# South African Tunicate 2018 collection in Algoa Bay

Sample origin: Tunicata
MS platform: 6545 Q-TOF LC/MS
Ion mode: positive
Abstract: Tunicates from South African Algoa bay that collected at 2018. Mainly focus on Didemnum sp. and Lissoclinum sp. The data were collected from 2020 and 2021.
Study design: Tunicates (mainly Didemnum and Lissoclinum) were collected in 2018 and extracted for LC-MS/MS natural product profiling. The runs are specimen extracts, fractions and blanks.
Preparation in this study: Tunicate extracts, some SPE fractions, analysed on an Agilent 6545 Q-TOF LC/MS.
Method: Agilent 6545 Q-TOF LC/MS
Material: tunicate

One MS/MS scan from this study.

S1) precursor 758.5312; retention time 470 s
56.0565 155
57.0702 91 C4H9+
83.0866 140
86.0967 758 C5H12N+
97.1005 167 C7H13+
124.9989 90 C2H6O4P+
155.1394 76
184.0751 840
233.0396 72
249.1205 155
270.1881 148
388.1480 216
441.2404 115 C23H38O6P+
454.3473 69
575.4663 999 C36H63O5+ (C5H14NO4P lost)
576.4654 431
576.4946 730
577.4648 134
577.4965 122
636.4724 75 C37H67NO5P+ (C4H10O4 lost)
682.4271 67
699.4482 145
Interpretation: Best ion formula, uncertain: C41H77NO9P+.
